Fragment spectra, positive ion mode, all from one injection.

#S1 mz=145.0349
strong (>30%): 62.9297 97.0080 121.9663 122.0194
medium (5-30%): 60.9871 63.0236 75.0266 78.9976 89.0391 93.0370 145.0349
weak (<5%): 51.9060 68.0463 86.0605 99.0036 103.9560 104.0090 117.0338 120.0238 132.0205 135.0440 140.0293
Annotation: No confident match or formula. Eluted at 450 s.

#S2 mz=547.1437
strong (>30%): 91.0547 [C7H7+] 119.0493 [C8H7O+] 147.0439 [C9H7O2+] 175.0389 [C10H7O3+] 207.0650 [C11H11O4+]
medium (5-30%): 65.0392 [C5H5+] 89.0390 [C7H5+] 132.0207 133.0285 [C8H5O2+] 149.0233 [C8H5O3+] 157.0397 193.0495 [C10H9O4+] 371.1121
weak (<5%): 103.0546 104.0260 105.0338 117.0337 118.0414 121.0285 129.0337 135.0440 146.0361 161.0231 [C9H5O3+] 162.0311 164.0465 174.0312 179.0700 [C10H11O3+] 216.0065
Annotation: Ion C26H27O13+, likely [M+H]+ of C26H26O13; structure open. Confidence 0.77. Eluted at 450 s.

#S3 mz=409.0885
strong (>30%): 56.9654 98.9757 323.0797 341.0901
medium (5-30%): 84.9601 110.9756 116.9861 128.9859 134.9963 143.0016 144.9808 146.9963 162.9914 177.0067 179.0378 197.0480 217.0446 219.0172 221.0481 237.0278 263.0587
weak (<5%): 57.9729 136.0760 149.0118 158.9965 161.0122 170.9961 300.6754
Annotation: Composition C17H22KO9+; not identified further. This ion alone may not settle the call. Much of the strong signal is not assigned to this ion. Eluted at 464 s.

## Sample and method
Sample origin: Arabidopsis thaliana
Instrument: Q Exactive
Time: 0 h after wounding
Genotype: sulfotransferase 2a mutant
Extract: methanol-water (1:1)
Material: leaves
Setting: ambient light
Method: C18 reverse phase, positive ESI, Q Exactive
Treatment: wounding
Project: Athaliana WT mutant 0-6h positive mode
MassIVE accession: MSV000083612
